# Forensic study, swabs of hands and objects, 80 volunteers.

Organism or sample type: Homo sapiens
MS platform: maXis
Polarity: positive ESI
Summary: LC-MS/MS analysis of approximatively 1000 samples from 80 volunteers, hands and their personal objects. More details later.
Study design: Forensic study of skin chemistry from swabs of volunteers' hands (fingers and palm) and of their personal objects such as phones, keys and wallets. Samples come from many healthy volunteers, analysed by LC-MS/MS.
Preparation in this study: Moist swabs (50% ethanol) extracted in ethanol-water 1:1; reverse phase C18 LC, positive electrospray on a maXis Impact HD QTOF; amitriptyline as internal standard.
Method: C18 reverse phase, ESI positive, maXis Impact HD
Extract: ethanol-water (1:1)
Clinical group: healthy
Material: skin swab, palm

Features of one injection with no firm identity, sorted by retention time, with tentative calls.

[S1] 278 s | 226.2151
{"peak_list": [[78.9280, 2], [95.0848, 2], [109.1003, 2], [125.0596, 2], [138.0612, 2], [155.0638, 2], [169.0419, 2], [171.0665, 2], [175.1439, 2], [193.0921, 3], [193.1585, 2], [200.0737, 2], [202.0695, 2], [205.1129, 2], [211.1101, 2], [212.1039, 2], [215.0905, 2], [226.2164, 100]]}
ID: Ion formula probably C14H28NO+. May be an in-source fragment.

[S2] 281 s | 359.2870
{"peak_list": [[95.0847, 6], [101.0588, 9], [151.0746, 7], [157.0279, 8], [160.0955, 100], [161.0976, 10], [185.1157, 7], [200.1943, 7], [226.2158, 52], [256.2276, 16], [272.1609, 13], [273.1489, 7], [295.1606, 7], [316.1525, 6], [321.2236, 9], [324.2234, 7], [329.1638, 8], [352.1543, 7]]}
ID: Formula candidates: C19H39N2O4+ 0.14. By mass alone: 95.0847 C7H11+.

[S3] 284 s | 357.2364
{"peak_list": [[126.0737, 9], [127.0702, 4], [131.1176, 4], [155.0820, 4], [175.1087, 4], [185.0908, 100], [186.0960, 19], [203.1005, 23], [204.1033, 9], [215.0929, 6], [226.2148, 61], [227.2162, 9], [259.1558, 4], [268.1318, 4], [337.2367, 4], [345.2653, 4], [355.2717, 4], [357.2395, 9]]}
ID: Ion formula probably C18H33N2O5+. A better scan would help confirm this.
Peak formulas, by exact mass: 155.0820 = C7H11N2O2+; 185.0908 = C8H13N2O3+ (C10H20O2 lost); 226.2148 = C14H28NO+ (C4H5NO4 lost); 357.2395 = C18H33N2O5+ (precursor)

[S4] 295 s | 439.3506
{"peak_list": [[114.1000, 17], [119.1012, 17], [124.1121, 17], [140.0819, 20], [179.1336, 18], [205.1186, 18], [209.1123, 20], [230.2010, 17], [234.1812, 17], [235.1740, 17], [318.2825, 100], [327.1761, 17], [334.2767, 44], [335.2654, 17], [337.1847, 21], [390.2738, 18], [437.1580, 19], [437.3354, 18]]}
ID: By mass alone: 124.1121 C8H14N+.

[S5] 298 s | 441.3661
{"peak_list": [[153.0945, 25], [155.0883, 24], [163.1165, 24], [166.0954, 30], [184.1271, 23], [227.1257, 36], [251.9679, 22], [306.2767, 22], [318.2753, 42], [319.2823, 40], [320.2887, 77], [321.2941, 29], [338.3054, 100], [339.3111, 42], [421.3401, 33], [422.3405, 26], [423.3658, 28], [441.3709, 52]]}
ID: [M+H]+ of C25H48N2O4; a weak lead is CCCCCCC(O)CC=CCCCCCCCC(=O)NCCC[N+](C)(C)CC(=O)[O-] or something close to it. Some main peaks are unassigned, so the spectrum may be mixed.

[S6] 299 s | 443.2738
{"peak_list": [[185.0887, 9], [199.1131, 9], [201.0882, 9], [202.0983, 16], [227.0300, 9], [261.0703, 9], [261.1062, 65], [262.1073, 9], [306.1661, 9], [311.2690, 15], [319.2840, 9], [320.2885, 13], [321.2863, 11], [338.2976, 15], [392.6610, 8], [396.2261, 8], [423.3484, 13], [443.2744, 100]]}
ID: No annotation.

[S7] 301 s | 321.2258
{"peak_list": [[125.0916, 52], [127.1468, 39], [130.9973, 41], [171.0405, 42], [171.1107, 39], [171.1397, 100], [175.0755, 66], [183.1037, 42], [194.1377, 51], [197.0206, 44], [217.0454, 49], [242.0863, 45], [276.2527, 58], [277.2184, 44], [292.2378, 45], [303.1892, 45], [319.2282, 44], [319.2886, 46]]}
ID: Ion formula probably C16H33O6+. A better scan would help confirm this. Some main peaks are unassigned, so the spectrum may be mixed.

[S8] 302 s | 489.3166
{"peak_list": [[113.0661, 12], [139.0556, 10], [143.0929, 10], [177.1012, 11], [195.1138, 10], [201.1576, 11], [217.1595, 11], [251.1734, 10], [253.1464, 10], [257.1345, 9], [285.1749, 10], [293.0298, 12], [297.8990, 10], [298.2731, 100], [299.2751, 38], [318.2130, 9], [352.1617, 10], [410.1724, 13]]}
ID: Not annotated.

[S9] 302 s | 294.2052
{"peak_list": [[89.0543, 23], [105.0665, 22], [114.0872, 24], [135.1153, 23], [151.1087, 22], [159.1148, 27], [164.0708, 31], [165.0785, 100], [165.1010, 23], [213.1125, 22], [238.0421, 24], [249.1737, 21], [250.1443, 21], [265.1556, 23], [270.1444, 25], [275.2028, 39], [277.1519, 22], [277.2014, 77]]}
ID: Ion formula probably C17H28NO3+. Some main peaks are unassigned, so the spectrum may be mixed.

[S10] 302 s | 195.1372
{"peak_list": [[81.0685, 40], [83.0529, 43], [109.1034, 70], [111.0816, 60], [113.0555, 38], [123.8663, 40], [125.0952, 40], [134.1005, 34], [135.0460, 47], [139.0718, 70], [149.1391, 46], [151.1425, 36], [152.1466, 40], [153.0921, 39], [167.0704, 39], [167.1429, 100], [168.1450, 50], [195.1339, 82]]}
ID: Neutral losses: CO to 167.1429.

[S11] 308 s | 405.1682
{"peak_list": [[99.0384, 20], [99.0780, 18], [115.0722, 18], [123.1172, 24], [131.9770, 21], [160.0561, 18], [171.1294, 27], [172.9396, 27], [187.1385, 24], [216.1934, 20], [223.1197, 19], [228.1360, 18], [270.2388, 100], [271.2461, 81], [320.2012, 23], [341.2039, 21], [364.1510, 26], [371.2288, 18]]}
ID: By mass alone: 123.1172 C9H15+.

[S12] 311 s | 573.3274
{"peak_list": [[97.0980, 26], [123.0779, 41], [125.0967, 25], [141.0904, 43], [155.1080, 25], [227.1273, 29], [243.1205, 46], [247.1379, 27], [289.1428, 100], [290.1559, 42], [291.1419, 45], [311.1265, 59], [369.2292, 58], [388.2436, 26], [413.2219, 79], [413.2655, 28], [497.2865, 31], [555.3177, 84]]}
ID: Formula candidates: C30H45N4O7+ 0.18. Neutral losses: H2O to 555.3177. By mass alone: 125.0967 C8H13O+.

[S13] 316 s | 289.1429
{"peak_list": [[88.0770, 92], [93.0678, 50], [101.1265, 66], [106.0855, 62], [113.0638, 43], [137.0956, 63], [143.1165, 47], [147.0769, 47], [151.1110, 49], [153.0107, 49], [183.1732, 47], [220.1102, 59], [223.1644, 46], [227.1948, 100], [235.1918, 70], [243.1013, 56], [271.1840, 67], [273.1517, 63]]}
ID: Neutral losses: C2H6O to 243.1013. By mass alone: 106.0855 C4H12NO2+.

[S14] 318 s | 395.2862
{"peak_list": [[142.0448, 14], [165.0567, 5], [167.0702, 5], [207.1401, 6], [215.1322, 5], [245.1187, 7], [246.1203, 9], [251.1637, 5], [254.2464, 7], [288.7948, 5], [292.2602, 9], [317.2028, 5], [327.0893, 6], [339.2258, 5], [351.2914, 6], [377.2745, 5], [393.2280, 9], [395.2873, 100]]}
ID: Composition C20H40N2NaO4+; not identified further. This ion alone may not settle the call.

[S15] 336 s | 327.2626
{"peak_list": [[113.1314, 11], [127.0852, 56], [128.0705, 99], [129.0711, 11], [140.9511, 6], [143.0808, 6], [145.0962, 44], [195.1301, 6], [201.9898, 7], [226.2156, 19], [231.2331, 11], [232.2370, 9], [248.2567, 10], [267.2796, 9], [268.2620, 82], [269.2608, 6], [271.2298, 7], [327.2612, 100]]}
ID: Likely formula C18H34N2O3 ([M+H]+, ion C18H35N2O3+).
Peak formulas, by exact mass: 113.1314 = C8H17+; 127.0852 = C6H11N2O+; 128.0705 = C6H10NO2+ (C12H25NO lost); 143.0808 = C6H11N2O2+ (C12H24O lost); 145.0962 = C6H13N2O2+ (C12H22O lost); 226.2156 = C14H28NO+ (C4H7NO2 lost); 268.2620 = C17H34NO+ (CHNO2 lost); 327.2612 = C18H35N2O3+ (precursor)

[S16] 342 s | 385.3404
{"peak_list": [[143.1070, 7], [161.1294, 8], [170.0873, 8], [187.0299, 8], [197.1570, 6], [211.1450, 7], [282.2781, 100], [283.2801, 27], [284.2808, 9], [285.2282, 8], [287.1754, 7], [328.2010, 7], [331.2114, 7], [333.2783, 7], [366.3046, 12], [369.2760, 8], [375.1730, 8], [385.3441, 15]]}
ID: Ion formula probably C22H45N2O3+.
Peak formulas, by exact mass: 143.1070 = C8H15O2+; 282.2781 = C18H36NO+ (C4H9NO2 lost); 385.3441 = C22H45N2O3+ (precursor)

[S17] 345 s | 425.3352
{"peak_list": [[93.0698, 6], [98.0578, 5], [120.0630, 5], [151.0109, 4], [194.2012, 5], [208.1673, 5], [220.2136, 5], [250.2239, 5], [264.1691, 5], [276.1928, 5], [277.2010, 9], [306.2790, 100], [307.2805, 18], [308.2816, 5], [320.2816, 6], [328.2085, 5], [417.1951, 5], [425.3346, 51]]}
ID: Ion formula probably C24H45N2O4+.
Peak formulas, by exact mass: 93.0698 = C7H9+; 306.2790 = C20H36NO+ (C4H9NO3 lost); 425.3346 = C24H45N2O4+ (precursor)

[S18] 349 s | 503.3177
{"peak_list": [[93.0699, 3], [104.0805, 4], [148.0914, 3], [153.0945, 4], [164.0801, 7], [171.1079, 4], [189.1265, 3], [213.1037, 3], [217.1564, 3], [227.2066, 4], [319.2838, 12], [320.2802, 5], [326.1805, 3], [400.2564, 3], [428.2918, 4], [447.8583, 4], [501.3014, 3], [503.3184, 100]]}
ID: By mass alone: 104.0805 C3H10N3O+, 93.0699 C7H9+.

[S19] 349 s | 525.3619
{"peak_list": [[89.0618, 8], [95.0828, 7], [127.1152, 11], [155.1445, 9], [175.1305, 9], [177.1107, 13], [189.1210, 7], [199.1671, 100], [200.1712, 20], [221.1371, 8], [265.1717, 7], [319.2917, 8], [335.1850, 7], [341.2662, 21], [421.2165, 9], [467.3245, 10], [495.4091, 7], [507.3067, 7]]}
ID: Ion formula probably C26H53O10+. Some main peaks are unassigned, so the spectrum may be mixed.

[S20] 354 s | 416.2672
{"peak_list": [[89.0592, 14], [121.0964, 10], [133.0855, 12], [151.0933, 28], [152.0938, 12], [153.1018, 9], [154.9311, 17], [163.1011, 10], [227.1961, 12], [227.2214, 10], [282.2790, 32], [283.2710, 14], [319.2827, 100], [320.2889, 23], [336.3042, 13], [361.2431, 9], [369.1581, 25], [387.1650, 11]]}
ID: Ion formula probably C18H42NO7S+. A better scan would help confirm this.

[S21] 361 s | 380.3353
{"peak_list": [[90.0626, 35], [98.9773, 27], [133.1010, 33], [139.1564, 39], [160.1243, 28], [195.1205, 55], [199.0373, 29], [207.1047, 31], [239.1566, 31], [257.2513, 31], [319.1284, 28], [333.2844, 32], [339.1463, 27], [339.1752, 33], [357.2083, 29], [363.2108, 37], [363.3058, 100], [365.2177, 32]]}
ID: Ion formula probably C20H46NO5+. Some main peaks are unassigned, so the spectrum may be mixed.

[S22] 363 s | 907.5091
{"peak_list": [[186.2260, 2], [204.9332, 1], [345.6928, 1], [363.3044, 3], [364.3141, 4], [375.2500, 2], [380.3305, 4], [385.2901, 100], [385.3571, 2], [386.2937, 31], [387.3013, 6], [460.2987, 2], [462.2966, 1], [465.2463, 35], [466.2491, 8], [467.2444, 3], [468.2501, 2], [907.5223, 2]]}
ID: Likely formula C20H42O8S ([2M+Na]+, ion C40H84NaO16S2+). This ion alone may not settle the call.

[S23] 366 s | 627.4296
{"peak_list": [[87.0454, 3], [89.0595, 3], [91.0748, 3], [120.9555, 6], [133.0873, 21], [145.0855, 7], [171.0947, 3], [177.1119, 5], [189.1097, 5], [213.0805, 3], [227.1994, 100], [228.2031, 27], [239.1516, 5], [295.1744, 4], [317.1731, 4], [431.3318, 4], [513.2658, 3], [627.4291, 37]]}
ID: Ion formula probably C31H63O12+.
Candidates for C31H62O12 [M+H]+, with the chance of each: CCCCCCCCCCCC(=O)OCCOCCOCCOCCOCCOCCOCCOCCOCC(O)CO 0.29; other 0.71
Peak formulas, by exact mass: 145.0855 = C7H13O3+; 177.1119 = C8H17O4+; 227.1994 = C14H27O2+; 295.1744 = C13H27O7+; 627.4291 = C31H63O12+ (precursor)

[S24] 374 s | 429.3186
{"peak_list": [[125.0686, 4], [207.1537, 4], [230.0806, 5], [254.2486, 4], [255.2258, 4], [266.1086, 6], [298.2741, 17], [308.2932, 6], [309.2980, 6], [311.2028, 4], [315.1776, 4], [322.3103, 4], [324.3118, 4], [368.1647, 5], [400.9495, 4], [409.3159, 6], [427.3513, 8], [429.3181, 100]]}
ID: Ion formula probably C22H46NaO6+. This ion alone may not settle the call.

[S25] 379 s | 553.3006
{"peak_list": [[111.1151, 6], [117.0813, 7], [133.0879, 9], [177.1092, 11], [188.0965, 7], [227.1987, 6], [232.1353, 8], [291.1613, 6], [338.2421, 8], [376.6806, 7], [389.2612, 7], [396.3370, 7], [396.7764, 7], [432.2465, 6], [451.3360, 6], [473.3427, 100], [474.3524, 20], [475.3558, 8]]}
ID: Ion formula probably C24H50NaO10S+. This ion alone may not settle the call.
Peak formulas, by exact mass: 227.1987 = C14H27O2+; 291.1613 = C14H27O4S+; 473.3427 = C24H50NaO7+ (SO3 lost)
